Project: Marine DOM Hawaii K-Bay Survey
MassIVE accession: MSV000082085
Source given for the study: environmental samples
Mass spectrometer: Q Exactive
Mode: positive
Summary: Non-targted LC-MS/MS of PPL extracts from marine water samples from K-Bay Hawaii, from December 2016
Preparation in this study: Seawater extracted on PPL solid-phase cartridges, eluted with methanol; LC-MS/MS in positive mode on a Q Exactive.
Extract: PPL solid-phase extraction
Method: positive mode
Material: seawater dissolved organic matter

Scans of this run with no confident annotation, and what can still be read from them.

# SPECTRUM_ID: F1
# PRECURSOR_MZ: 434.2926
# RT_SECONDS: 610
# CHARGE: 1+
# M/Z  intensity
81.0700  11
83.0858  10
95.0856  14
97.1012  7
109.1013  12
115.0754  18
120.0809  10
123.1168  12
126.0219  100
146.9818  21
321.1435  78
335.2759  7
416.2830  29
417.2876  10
By mass alone: 123.1168 C9H15+, 120.0809 C8H10N+, 115.0754 C6H11O2+, 109.1013 C8H13+, 97.1012 C7H13+, 95.0856 C7H11+, 83.0858 C6H11+, 81.0700 C6H9+. No formula scored well. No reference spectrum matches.

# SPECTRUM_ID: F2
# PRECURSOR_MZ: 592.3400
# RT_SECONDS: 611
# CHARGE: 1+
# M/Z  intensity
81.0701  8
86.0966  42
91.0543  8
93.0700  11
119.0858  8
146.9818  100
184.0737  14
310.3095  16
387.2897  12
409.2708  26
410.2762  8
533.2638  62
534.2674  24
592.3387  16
By mass alone: 119.0858 C9H11+, 93.0700 C7H9+, 91.0543 C7H7+, 86.0966 C5H12N+, 81.0701 C6H9+. No formula scored well. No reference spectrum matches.

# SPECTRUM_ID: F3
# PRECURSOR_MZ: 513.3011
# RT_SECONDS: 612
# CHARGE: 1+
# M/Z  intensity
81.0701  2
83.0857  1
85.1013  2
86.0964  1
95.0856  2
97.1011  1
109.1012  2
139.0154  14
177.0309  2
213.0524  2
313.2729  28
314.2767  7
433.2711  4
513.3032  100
By mass alone: 109.1012 C8H13+, 95.0856 C7H11+, 85.1013 C6H13+, 81.0701 C6H9+. No formula scored well. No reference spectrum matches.

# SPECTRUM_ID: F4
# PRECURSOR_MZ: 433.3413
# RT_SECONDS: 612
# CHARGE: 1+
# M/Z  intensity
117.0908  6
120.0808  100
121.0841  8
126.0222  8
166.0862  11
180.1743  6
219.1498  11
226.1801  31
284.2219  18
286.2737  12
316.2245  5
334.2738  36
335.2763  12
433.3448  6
By mass alone: 120.0808 C8H10N+, 117.0908 C6H13O2+. No formula scored well. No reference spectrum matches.

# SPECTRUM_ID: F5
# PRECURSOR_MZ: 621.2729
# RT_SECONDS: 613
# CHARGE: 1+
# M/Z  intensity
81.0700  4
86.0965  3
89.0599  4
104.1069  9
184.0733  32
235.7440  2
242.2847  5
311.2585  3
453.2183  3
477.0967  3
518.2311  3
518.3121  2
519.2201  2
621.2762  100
By mass alone: 104.1069 C5H14NO+, 89.0599 C4H9O2+, 86.0965 C5H12N+, 81.0700 C6H9+. No formula scored well. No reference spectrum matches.

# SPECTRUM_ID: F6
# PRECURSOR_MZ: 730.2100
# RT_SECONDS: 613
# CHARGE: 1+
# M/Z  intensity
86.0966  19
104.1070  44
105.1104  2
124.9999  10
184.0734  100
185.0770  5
By mass alone: 104.1070 C5H14NO+, 86.0966 C5H12N+. No formula scored well. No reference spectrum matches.

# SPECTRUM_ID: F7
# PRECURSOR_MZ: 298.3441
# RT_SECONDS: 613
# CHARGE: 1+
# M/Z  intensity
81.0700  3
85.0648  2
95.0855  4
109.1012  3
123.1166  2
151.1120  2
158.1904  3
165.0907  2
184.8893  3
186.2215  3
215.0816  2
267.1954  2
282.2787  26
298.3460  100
By mass alone: 95.0855 C7H11+, 85.0648 C5H9O+, 81.0700 C6H9+. No formula scored well. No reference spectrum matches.

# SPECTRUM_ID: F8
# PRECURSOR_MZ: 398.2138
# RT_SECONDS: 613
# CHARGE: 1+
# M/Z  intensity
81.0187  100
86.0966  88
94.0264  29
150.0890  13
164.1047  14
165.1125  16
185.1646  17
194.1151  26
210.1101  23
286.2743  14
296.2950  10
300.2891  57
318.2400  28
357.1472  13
By mass alone: 86.0966 C5H12N+. No formula scored well. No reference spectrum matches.

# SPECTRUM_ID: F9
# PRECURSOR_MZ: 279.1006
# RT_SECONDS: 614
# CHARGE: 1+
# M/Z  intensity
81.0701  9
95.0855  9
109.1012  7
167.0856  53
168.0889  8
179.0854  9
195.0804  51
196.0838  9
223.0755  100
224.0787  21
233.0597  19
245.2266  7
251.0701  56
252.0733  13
By mass alone: 109.1012 C8H13+, 95.0855 C7H11+, 81.0701 C6H9+. No formula scored well. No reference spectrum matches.

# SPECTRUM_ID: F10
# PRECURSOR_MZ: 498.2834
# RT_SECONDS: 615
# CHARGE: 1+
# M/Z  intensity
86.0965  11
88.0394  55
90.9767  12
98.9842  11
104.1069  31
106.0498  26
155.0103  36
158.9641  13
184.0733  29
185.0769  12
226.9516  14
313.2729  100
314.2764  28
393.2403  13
By mass alone: 106.0498 C3H8NO3+, 104.1069 C5H14NO+, 88.0394 C3H6NO2+, 86.0965 C5H12N+. No formula scored well. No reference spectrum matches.

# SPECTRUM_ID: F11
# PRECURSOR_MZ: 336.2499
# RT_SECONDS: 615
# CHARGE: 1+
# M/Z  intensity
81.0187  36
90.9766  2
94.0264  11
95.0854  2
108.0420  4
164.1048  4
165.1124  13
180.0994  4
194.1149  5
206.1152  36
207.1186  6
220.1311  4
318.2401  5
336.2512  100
By mass alone: 165.1124 C7H17O4+, 95.0854 C7H11+. No formula scored well. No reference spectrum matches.

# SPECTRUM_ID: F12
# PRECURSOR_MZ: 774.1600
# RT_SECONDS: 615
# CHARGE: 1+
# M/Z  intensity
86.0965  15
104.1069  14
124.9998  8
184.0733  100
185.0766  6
By mass alone: 104.1069 C5H14NO+, 86.0965 C5H12N+. No formula scored well. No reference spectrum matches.

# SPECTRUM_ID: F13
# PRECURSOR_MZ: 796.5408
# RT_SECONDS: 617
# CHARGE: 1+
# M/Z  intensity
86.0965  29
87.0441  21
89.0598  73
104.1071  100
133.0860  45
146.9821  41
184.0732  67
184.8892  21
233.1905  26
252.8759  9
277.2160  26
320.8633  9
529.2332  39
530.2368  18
By mass alone: 133.0860 C6H13O3+, 104.1071 C5H14NO+, 89.0598 C4H9O2+, 87.0441 C4H7O2+, 86.0965 C5H12N+. No formula scored well. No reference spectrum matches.

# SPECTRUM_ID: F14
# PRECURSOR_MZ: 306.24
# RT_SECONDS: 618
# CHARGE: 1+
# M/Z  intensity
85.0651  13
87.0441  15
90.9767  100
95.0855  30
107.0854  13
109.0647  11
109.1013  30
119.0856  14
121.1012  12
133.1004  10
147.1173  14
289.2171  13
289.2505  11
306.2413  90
By mass alone: 109.1013 C8H13+, 95.0855 C7H11+, 87.0441 C4H7O2+, 85.0651 C5H9O+. No formula scored well. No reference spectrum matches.

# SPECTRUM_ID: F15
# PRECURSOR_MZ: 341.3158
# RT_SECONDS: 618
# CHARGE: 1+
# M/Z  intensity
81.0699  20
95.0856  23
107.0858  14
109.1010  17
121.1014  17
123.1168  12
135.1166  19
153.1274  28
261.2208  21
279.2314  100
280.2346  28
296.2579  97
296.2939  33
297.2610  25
By mass alone: 153.1274 C10H17O+, 135.1166 C10H15+, 123.1168 C9H15+, 121.1014 C9H13+, 109.1010 C8H13+, 107.0858 C8H11+, 95.0856 C7H11+, 81.0699 C6H9+. No formula scored well. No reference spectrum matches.

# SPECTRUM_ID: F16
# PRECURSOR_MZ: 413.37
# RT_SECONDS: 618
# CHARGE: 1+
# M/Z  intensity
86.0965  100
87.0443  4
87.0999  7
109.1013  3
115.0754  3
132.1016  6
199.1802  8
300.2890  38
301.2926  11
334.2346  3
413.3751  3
By mass alone: 86.0965 C5H12N+. No formula scored well. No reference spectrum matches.

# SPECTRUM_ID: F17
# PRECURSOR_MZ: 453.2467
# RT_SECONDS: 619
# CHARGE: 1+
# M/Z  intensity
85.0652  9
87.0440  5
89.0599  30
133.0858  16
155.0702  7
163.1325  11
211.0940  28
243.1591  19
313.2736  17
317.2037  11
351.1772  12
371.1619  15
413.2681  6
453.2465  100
By mass alone: 163.1325 C8H19O3+, 155.0702 C8H11O3+, 133.0858 C6H13O3+, 89.0599 C4H9O2+, 87.0440 C4H7O2+, 85.0652 C5H9O+. No formula scored well. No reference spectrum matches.

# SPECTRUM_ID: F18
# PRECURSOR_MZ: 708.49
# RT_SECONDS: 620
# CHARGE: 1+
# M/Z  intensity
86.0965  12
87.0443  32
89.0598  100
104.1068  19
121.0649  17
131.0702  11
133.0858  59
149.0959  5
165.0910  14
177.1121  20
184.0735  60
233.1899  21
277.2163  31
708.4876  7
By mass alone: 149.0959 C10H13O+, 133.0858 C6H13O3+, 131.0702 C6H11O3+, 121.0649 C8H9O+, 104.1068 C5H14NO+, 89.0598 C4H9O2+, 87.0443 C4H7O2+, 86.0965 C5H12N+. No formula scored well. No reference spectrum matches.

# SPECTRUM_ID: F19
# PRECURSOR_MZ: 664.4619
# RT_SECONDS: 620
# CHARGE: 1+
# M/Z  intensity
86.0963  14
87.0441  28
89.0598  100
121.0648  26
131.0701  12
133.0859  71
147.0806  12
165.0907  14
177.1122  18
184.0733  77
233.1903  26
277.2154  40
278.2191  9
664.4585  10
By mass alone: 133.0859 C6H13O3+, 131.0701 C6H11O3+, 121.0648 C8H9O+, 89.0598 C4H9O2+, 87.0441 C4H7O2+, 86.0963 C5H12N+. No formula scored well. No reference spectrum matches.

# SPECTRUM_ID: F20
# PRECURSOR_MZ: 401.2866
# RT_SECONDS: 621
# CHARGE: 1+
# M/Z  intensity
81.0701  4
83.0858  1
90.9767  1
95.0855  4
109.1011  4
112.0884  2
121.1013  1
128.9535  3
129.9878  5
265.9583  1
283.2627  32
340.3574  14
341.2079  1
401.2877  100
By mass alone: 109.1011 C8H13+, 95.0855 C7H11+, 81.0701 C6H9+. No formula scored well. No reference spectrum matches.

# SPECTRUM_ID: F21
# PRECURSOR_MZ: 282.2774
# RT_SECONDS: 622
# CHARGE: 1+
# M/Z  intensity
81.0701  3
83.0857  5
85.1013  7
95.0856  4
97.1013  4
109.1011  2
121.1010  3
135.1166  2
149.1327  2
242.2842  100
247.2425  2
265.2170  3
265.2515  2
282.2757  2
By mass alone: 85.1013 C6H13+, 83.0857 C6H11+. No formula scored well. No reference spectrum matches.

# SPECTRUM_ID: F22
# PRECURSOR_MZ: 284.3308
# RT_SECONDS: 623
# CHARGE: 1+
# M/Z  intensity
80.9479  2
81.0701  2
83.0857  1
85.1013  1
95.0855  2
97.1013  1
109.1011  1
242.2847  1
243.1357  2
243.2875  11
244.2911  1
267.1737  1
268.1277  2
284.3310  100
By mass alone: 85.1013 C6H13+, 83.0857 C6H11+, 81.0701 C6H9+. No formula scored well. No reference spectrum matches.

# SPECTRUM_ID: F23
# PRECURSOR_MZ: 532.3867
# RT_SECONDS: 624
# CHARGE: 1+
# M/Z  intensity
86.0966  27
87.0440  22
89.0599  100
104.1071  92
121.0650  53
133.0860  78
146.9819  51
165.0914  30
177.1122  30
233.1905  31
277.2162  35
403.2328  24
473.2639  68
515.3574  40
By mass alone: 165.0914 C10H13O2+, 133.0860 C6H13O3+, 121.0650 C8H9O+, 104.1071 C5H14NO+, 89.0599 C4H9O2+, 87.0440 C4H7O2+, 86.0966 C5H12N+. No formula scored well. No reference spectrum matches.

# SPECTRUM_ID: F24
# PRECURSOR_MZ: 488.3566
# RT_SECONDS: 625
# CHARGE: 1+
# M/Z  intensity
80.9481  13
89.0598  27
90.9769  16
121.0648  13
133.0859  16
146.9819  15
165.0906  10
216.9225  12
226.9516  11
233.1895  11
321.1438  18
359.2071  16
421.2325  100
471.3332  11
By mass alone: 133.0859 C6H13O3+, 121.0648 C8H9O+, 89.0598 C4H9O2+. No formula scored well. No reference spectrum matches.

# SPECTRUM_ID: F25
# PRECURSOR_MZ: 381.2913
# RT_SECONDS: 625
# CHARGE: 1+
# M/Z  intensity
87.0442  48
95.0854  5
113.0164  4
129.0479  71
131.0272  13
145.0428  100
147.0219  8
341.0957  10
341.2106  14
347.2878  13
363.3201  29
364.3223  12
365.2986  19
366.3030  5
By mass alone: 95.0854 C7H11+, 87.0442 C4H7O2+. No formula scored well. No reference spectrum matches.

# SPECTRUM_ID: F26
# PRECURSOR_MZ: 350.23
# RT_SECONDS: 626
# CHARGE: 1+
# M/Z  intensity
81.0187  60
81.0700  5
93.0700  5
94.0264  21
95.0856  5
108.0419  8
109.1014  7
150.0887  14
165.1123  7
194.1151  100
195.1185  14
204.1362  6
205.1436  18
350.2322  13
By mass alone: 165.1123 C7H17O4+, 109.1014 C8H13+, 81.0700 C6H9+. No formula scored well. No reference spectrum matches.

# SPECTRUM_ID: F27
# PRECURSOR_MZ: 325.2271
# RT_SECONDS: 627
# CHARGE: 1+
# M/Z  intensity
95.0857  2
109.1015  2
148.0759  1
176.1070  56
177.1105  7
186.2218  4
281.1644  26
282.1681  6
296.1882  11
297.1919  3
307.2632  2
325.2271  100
No formula scored well. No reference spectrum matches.

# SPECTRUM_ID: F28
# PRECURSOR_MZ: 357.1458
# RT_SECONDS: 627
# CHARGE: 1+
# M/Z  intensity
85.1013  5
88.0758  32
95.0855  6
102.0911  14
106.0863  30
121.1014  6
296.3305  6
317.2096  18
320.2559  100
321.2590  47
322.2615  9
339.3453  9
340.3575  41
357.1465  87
By mass alone: 121.1014 C9H13+, 106.0863 C4H12NO2+, 102.0911 C5H12NO+, 95.0855 C7H11+, 88.0758 C4H10NO+, 85.1013 C6H13+. No formula scored well. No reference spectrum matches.

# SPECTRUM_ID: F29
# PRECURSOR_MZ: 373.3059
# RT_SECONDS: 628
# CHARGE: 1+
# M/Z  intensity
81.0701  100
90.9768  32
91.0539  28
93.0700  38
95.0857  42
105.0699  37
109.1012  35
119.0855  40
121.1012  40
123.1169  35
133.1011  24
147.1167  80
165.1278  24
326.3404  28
By mass alone: 165.1278 C11H17O+, 147.1167 C11H15+, 133.1011 C10H13+, 123.1169 C9H15+, 121.1012 C9H13+, 119.0855 C9H11+, 109.1012 C8H13+, 105.0699 C8H9+, 95.0857 C7H11+, 93.0700 C7H9+, 91.0539 C7H7+, 81.0701 C6H9+. No formula scored well. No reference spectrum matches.
